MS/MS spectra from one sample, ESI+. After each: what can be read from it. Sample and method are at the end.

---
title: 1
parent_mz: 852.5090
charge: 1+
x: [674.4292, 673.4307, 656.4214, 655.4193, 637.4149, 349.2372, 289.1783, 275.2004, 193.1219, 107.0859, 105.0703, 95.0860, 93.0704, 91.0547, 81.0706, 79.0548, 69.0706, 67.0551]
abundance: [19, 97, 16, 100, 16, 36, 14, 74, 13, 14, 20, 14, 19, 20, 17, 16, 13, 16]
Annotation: Likely formula C45H70O14 ([M+NH4]+, ion C45H74NO14+). (p = 0.92). It comes off at 10.3 min.
Peak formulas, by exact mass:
- 67.0551 = C5H7+
- 69.0706 = C5H9+
- 79.0548 = C6H7+
- 81.0706 = C6H9+
- 91.0547 = C7H7+
- 93.0704 = C7H9+
- 95.0860 = C7H11+
- 105.0703 = C8H9+
- 107.0859 = C8H11+
- 193.1219 = C12H17O2+
- 275.2004 = C18H27O2+
- 349.2372 = C21H33O4+
- 673.4307 = C39H61O9+
- 674.4292 = C38H60NO9+

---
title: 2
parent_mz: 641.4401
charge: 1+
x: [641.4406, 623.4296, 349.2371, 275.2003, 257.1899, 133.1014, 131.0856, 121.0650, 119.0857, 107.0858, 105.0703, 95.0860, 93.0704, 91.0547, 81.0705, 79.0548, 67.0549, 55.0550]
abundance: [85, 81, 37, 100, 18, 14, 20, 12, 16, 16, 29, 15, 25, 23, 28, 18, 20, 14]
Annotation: Best ion formula, uncertain: C39H61O7+. (p = 0.72). It comes off at 10.4 min.
Structure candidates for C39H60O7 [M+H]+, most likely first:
- CCC=CCC1C(=O)C=CC1CCCCCCCC(=O)OCC(CO)OC(=O)CCCCCCCC1C=CC(=O)C1CC=CCC (in silico): 13%
- CCC=CCC1C(=O)C=CC1CCCCCCCC(=O)OCC(O)COC(=O)CCCCCCCC1C=CC(=O)C1CC=CCC (in silico): 4%
- none of these: 83%
Peak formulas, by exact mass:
- 55.0550 = C4H7+
- 67.0549 = C5H7+
- 79.0548 = C6H7+
- 81.0705 = C6H9+
- 91.0547 = C7H7+
- 93.0704 = C7H9+
- 95.0860 = C7H11+
- 105.0703 = C8H9+
- 107.0858 = C8H11+
- 119.0857 = C9H11+
- 121.0650 = C8H9O+
- 131.0856 = C10H11+
- 133.1014 = C10H13+
- 257.1899 = C18H25O+
- 275.2003 = C18H27O2+
- 349.2371 = C21H33O4+
- 641.4406 = precursor

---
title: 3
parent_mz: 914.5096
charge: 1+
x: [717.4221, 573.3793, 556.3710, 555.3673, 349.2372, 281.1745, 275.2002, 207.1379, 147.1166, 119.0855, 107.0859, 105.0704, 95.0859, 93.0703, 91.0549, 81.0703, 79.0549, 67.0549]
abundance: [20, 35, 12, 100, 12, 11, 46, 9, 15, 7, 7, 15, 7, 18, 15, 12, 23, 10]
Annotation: Likely formula C46H72O17 ([M+NH4]+, ion C46H76NO17+). (p = 0.89). It comes off at 9.4 min.
Peak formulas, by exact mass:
- 67.0549 = C5H7+
- 79.0549 = C6H7+
- 81.0703 = C6H9+
- 91.0549 = C7H7+
- 93.0703 = C7H9+
- 95.0859 = C7H11+
- 105.0704 = C8H9+
- 107.0859 = C8H11+
- 119.0855 = C9H11+
- 147.1166 = C11H15+
- 207.1379 = C13H19O2+
- 281.1745 = C16H25O4+
- 349.2372 = C21H33O4+
- 573.3793 = C34H53O7+
- 717.4221 = C40H61O11+

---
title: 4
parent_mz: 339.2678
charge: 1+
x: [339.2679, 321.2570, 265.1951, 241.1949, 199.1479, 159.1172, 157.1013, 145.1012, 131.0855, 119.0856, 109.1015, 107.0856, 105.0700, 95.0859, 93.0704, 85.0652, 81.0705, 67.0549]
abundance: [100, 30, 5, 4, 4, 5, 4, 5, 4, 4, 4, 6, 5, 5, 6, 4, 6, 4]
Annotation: Composition C24H35O+; not identified further. (p = 0.93). It comes off at 9.4 min.
Peak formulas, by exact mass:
- 67.0549 = C5H7+
- 81.0705 = C6H9+
- 85.0652 = C5H9O+
- 93.0704 = C7H9+
- 95.0859 = C7H11+
- 105.0700 = C8H9+
- 107.0856 = C8H11+
- 109.1015 = C8H13+
- 119.0856 = C9H11+
- 131.0855 = C10H11+
- 145.1012 = C11H13+
- 157.1013 = C12H13+
- 159.1172 = C12H15+
- 199.1479 = C15H19+
- 241.1949 = C18H25+
- 265.1951 = C20H25+
- 339.2679 = precursor

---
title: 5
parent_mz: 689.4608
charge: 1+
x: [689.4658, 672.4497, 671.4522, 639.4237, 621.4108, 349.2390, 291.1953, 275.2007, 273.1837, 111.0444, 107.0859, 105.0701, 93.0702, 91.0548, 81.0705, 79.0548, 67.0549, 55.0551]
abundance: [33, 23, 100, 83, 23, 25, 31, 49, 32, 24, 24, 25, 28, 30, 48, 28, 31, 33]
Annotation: Best ion formula, uncertain: C40H65O9+. (p = 0.79). It comes off at 10.5 min.
Peak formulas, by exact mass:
- 55.0551 = C4H7+
- 67.0549 = C5H7+
- 79.0548 = C6H7+
- 81.0705 = C6H9+
- 91.0548 = C7H7+
- 93.0702 = C7H9+
- 105.0701 = C8H9+
- 107.0859 = C8H11+
- 111.0444 = C6H7O2+
- 275.2007 = C18H27O2+
- 291.1953 = C18H27O3+
- 349.2390 = C21H33O4+
- 671.4522 = C40H63O8+
- 689.4658 = precursor

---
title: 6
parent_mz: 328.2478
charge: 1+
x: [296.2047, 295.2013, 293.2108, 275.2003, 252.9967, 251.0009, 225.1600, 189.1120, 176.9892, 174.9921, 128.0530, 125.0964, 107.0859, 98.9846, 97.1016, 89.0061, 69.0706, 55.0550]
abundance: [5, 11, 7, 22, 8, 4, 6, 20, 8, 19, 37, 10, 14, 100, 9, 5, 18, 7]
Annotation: Best ion formula, uncertain: C18H34NO4+. This scan alone may not settle the call. Some main peaks are unassigned, so the spectrum may be mixed. It comes off at 8.1 min.

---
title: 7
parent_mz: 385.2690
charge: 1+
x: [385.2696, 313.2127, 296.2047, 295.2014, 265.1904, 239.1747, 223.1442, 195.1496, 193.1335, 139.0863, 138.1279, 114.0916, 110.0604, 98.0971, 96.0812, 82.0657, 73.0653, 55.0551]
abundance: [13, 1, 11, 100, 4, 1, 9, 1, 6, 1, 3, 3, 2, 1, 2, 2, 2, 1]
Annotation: Candidate ion formulas, none certain: C20H37N2O5+ 0.80. The first would be C20H36N2O5 as [M+H]+. If C20H37N2O5+: peaks explained: 295.2014 C16H27N2O3+, 223.1442 C12H19N2O2+, 193.1335 C11H17N2O+. It comes off at 9.6 min.

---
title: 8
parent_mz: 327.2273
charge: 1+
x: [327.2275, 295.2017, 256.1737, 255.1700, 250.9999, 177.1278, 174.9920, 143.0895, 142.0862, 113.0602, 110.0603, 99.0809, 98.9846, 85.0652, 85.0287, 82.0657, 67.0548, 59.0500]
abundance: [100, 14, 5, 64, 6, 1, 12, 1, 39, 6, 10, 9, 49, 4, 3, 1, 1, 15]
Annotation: Mass differences fit CH4O to 295.2017. By mass alone: 142.0862 C7H12NO2+, 113.0602 C6H9O2+, 110.0603 C6H8NO+, 99.0809 C6H11O+, 85.0652 C5H9O+. It comes off at 8.7 min.

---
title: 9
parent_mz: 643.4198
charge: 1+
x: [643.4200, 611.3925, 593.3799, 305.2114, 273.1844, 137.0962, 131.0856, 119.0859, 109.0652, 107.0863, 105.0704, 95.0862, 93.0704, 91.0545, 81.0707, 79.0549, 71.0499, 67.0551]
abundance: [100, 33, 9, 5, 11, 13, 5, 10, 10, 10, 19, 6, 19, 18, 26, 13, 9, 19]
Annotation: Composition C38H59O8+; not identified further. (p = 0.94). It comes off at 9.7 min.
Peak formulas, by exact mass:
- 67.0551 = C5H7+
- 71.0499 = C4H7O+
- 79.0549 = C6H7+
- 81.0707 = C6H9+
- 91.0545 = C7H7+
- 93.0704 = C7H9+
- 95.0862 = C7H11+
- 105.0704 = C8H9+
- 107.0863 = C8H11+
- 109.0652 = C7H9O+
- 119.0859 = C9H11+
- 131.0856 = C10H11+
- 137.0962 = C9H13O+
- 305.2114 = C19H29O3+
- 643.4200 = precursor

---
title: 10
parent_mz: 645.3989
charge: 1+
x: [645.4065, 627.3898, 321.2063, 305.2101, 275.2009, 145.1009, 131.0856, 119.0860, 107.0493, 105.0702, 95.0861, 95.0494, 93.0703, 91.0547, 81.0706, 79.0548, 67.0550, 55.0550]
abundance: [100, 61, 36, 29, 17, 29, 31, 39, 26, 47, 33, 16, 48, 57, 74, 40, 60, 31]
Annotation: Mass differences fit H2O to 627.3898. By mass alone: 131.0856 C10H11+, 119.0860 C9H11+, 107.0493 C7H7O+, 105.0702 C8H9+, 95.0861 C7H11+, 95.0494 C6H7O+, 93.0703 C7H9+, 91.0547 C7H7+, 81.0706 C6H9+, 79.0548 C6H7+. Often a marker: 91.0547 (benzyl or tropylium); isomers are possible. It comes off at 9.9 min.

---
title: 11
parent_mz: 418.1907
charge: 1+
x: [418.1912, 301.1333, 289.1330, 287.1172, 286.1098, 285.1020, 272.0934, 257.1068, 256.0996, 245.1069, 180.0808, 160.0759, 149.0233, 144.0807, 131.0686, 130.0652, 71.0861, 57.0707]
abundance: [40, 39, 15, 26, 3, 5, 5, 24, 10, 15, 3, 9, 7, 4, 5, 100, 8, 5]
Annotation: By mass alone: 130.0652 C9H8N+, 71.0861 C5H11+. Often a marker: 130.0652 (indole methylene); isomers are possible. It comes off at 8.2 min.

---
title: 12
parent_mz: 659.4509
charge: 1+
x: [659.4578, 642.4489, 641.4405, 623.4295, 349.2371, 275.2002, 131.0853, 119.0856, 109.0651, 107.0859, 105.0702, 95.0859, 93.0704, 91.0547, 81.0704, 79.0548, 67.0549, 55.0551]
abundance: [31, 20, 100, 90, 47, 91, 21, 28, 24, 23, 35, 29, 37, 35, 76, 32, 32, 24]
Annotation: Best ion formula, uncertain: C39H63O8+. (p = 0.59). It comes off at 10.2 min.
Peak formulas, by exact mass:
- 55.0551 = C4H7+
- 67.0549 = C5H7+
- 79.0548 = C6H7+
- 81.0704 = C6H9+
- 91.0547 = C7H7+
- 93.0704 = C7H9+
- 95.0859 = C7H11+
- 105.0702 = C8H9+
- 107.0859 = C8H11+
- 109.0651 = C7H9O+
- 119.0856 = C9H11+
- 131.0853 = C10H11+
- 349.2371 = C21H33O4+
- 641.4405 = C39H61O7+
- 642.4489 = C39H62O7+•
- 659.4578 = precursor

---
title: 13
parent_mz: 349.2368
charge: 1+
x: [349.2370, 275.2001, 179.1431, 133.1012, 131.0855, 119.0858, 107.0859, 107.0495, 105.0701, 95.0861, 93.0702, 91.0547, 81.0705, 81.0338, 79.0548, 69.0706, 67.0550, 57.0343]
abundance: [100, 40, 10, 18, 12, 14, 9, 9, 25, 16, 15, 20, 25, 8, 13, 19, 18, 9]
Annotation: Composition C21H33O4+; not identified further. (p = 1.00). It comes off at 9.2 min.
Structure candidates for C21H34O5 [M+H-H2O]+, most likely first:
- CCC=CCC1C(=O)C=CC1CCCCCCCC(=O)OCC(O)CO: 21%
- none of these: 79%
Peak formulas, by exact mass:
- 57.0343 = C3H5O+
- 67.0550 = C5H7+
- 69.0706 = C5H9+
- 79.0548 = C6H7+
- 81.0338 = C5H5O+
- 81.0705 = C6H9+
- 91.0547 = C7H7+
- 93.0702 = C7H9+
- 95.0861 = C7H11+
- 105.0701 = C8H9+
- 107.0495 = C7H7O+
- 107.0859 = C8H11+
- 119.0858 = C9H11+
- 131.0855 = C10H11+
- 133.1012 = C10H13+
- 179.1431 = C12H19O+
- 349.2370 = precursor

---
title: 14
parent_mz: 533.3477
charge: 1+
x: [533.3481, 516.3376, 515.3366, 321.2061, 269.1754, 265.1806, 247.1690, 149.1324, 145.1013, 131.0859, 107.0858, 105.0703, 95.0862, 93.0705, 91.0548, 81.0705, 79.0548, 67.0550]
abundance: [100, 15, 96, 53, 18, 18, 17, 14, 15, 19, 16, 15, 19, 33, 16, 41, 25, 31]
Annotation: Best ion formula, uncertain: C31H49O7+. Another ion of the same compound would help confirm this. (p = 0.61). It comes off at 10.1 min.
Peak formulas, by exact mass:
- 67.0550 = C5H7+
- 79.0548 = C6H7+
- 81.0705 = C6H9+
- 91.0548 = C7H7+
- 93.0705 = C7H9+
- 95.0862 = C7H11+
- 105.0703 = C8H9+
- 107.0858 = C8H11+
- 131.0859 = C10H11+
- 145.1013 = C11H13+
- 149.1324 = C11H17+
- 247.1690 = C16H23O2+
- 265.1806 = C16H25O3+
- 269.1754 = C15H25O4+
- 321.2061 = C19H29O4+
- 515.3366 = C31H47O6+
- 533.3481 = precursor

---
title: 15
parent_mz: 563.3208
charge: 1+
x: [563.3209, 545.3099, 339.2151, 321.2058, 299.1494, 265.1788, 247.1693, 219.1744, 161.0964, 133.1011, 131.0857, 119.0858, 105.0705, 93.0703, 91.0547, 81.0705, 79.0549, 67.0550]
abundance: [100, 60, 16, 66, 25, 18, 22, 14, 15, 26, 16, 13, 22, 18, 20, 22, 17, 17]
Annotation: Best ion formula, uncertain: C31H47O9+. (p = 0.69). It comes off at 8.2 min.
Peak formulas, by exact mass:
- 67.0550 = C5H7+
- 79.0549 = C6H7+
- 81.0705 = C6H9+
- 91.0547 = C7H7+
- 93.0703 = C7H9+
- 105.0705 = C8H9+
- 119.0858 = C9H11+
- 131.0857 = C10H11+
- 133.1011 = C10H13+
- 161.0964 = C11H13O+
- 219.1744 = C15H23O+
- 247.1693 = C16H23O2+
- 299.1494 = C15H23O6+
- 321.2058 = C19H29O4+
- 563.3209 = precursor

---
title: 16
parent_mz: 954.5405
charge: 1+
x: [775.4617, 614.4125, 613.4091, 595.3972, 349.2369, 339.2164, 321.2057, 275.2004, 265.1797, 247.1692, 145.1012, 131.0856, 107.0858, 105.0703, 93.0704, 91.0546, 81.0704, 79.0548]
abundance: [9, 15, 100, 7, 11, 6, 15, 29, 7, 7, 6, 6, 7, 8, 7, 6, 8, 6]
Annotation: Likely formula C49H76O17 ([M+NH4]+, ion C49H80NO17+). It comes off at 9.7 min.

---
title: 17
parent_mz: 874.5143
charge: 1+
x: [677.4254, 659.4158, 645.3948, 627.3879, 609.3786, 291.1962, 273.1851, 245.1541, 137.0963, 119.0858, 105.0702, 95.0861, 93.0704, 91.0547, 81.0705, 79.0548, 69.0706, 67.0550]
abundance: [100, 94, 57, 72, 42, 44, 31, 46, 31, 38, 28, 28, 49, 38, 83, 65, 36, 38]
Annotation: Best ion formula, uncertain: C44H76NO16+. (p = 0.70). It comes off at 8.3 min.
Peak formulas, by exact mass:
- 67.0550 = C5H7+
- 69.0706 = C5H9+
- 79.0548 = C6H7+
- 81.0705 = C6H9+
- 91.0547 = C7H7+
- 93.0704 = C7H9+
- 95.0861 = C7H11+
- 105.0702 = C8H9+
- 119.0858 = C9H11+
- 137.0963 = C9H13O+
- 245.1541 = C16H21O2+
- 273.1851 = C18H25O2+
- 291.1962 = C18H27O3+
- 677.4254 = C38H61O10+

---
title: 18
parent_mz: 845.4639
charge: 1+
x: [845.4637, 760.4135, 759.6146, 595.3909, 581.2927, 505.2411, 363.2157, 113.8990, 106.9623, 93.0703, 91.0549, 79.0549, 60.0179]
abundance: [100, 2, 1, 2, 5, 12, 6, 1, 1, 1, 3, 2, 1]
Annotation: Best ion formula, uncertain: C44H70NaO14+. (p = 0.65). It comes off at 9.6 min.
Peak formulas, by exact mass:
- 79.0549 = C6H7+
- 91.0549 = C7H7+
- 93.0703 = C7H9+
- 363.2157 = C19H32NaO5+
- 505.2411 = C25H38NaO9+
- 581.2927 = C28H46NaO11+
- 845.4637 = precursor

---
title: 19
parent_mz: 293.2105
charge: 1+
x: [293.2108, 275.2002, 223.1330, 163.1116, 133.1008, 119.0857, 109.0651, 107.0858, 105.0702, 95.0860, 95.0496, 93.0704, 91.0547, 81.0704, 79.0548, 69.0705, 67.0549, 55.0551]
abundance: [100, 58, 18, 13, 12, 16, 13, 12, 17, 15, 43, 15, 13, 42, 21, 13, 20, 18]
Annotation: Composition C18H29O3+; not identified further. Class: Fatty Acyls. (p = 1.00). It comes off at 8.7 min.
Peak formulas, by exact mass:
- 55.0551 = C4H7+
- 67.0549 = C5H7+
- 69.0705 = C5H9+
- 79.0548 = C6H7+
- 81.0704 = C6H9+
- 91.0547 = C7H7+
- 93.0704 = C7H9+
- 95.0496 = C6H7O+
- 95.0860 = C7H11+
- 105.0702 = C8H9+
- 107.0858 = C8H11+
- 109.0651 = C7H9O+
- 119.0857 = C9H11+
- 133.1008 = C10H13+
- 163.1116 = C11H15O+
- 223.1330 = C13H19O3+
- 293.2108 = precursor

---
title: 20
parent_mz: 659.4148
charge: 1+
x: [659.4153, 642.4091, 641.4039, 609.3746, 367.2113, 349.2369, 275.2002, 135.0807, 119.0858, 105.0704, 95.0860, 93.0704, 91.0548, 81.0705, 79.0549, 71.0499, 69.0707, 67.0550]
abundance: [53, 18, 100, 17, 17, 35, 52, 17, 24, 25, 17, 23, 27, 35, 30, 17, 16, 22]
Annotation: Composition C38H59O9+; not identified further. (p = 0.98). It comes off at 10.7 min.
Peak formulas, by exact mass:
- 67.0550 = C5H7+
- 69.0707 = C5H9+
- 71.0499 = C4H7O+
- 79.0549 = C6H7+
- 81.0705 = C6H9+
- 91.0548 = C7H7+
- 93.0704 = C7H9+
- 95.0860 = C7H11+
- 105.0704 = C8H9+
- 119.0858 = C9H11+
- 135.0807 = C9H11O+
- 349.2369 = C21H33O4+
- 367.2113 = C20H31O6+
- 659.4153 = precursor

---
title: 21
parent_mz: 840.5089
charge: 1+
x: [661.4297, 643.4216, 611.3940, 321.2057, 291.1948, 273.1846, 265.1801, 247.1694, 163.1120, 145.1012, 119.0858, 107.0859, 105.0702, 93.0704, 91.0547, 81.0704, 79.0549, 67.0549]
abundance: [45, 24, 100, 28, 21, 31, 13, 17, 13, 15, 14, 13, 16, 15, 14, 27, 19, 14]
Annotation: Likely formula C44H70O14 ([M+NH4]+, ion C44H74NO14+). (p = 0.72). It comes off at 9.6 min.
Peak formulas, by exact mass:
- 67.0549 = C5H7+
- 79.0549 = C6H7+
- 81.0704 = C6H9+
- 91.0547 = C7H7+
- 93.0704 = C7H9+
- 105.0702 = C8H9+
- 107.0859 = C8H11+
- 119.0858 = C9H11+
- 145.1012 = C11H13+
- 163.1120 = C11H15O+
- 247.1694 = C16H23O2+
- 265.1801 = C16H25O3+
- 273.1846 = C18H25O2+
- 321.2057 = C19H29O4+
- 643.4216 = C38H59O8+

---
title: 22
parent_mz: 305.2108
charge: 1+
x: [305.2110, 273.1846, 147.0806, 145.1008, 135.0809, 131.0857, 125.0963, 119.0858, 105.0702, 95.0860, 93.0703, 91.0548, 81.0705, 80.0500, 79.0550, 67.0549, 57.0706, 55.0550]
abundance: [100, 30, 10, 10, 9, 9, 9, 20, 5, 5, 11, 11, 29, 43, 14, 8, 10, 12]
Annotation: Composition C19H29O3+; not identified further. (p = 1.00). It comes off at 9.6 min.
Peak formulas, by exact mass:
- 55.0550 = C4H7+
- 57.0706 = C4H9+
- 67.0549 = C5H7+
- 79.0550 = C6H7+
- 81.0705 = C6H9+
- 91.0548 = C7H7+
- 93.0703 = C7H9+
- 95.0860 = C7H11+
- 105.0702 = C8H9+
- 119.0858 = C9H11+
- 125.0963 = C8H13O+
- 131.0857 = C10H11+
- 135.0809 = C9H11O+
- 145.1008 = C11H13+
- 147.0806 = C10H11O+
- 273.1846 = C18H25O2+
- 305.2110 = precursor

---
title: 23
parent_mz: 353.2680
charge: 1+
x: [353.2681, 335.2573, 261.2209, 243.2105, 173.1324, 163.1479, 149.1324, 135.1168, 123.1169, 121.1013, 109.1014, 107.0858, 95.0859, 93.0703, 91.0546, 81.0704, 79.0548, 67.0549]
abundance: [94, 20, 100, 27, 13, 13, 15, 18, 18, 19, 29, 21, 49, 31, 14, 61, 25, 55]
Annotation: Composition C21H37O4+; not identified further. Class: Fatty Acyls. (p = 1.00). It comes off at 8.9 min.
Peak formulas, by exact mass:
- 67.0549 = C5H7+
- 79.0548 = C6H7+
- 81.0704 = C6H9+
- 91.0546 = C7H7+
- 93.0703 = C7H9+
- 95.0859 = C7H11+
- 107.0858 = C8H11+
- 109.1014 = C8H13+
- 121.1013 = C9H13+
- 123.1169 = C9H15+
- 135.1168 = C10H15+
- 149.1324 = C11H17+
- 163.1479 = C12H19+
- 173.1324 = C13H17+
- 243.2105 = C18H27+
- 353.2681 = precursor

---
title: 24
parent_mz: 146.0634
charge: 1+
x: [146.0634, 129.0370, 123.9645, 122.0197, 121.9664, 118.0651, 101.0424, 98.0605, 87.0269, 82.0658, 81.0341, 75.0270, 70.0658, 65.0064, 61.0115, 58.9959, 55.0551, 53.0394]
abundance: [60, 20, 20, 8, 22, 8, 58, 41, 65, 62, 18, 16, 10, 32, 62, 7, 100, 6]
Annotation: [M+H]+ of C6H11NOS; best candidate, uncertain: 5-methylsulfinylpentyl nitrile, C[S+]([O-])CCCCC#N. (p = 0.54). It comes off at 7.9 min.
Structure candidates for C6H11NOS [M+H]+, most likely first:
- 5-methylsulfinylpentyl nitrile, C[S+]([O-])CCCCC#N: 54%
- none of these: 46%
Peak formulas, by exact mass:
- 53.0394 = C4H5+
- 55.0551 = C4H7+
- 58.9959 = C2H3S+
- 61.0115 = C2H5S+
- 65.0064 = CH5OS+
- 70.0658 = C4H8N+
- 75.0270 = C3H7S+
- 81.0341 = C5H5O+
- 82.0658 = C5H8N+
- 87.0269 = C4H7S+
- 98.0605 = C5H8NO+
- 101.0424 = C5H9S+
- 129.0370 = C6H9OS+
- 146.0634 = precursor

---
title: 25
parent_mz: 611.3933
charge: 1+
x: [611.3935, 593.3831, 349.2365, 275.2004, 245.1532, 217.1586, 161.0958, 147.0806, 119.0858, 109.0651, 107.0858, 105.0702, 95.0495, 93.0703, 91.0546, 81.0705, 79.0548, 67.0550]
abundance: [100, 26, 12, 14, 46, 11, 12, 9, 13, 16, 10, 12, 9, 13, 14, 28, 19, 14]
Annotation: Best ion formula, uncertain: C37H55O7+. (p = 0.54). It comes off at 9.2 min.
Peak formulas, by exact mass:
- 67.0550 = C5H7+
- 79.0548 = C6H7+
- 81.0705 = C6H9+
- 91.0546 = C7H7+
- 93.0703 = C7H9+
- 95.0495 = C6H7O+
- 105.0702 = C8H9+
- 107.0858 = C8H11+
- 109.0651 = C7H9O+
- 119.0858 = C9H11+
- 147.0806 = C10H11O+
- 161.0958 = C11H13O+
- 217.1586 = C15H21O+
- 245.1532 = C16H21O2+
- 275.2004 = C18H27O2+
- 593.3831 = C37H53O6+
- 611.3935 = precursor

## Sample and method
Run type: pooled QC
Study: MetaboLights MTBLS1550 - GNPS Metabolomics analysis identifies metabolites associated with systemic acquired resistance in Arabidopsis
Keywords: GNPS Metabolomics MetaboLights
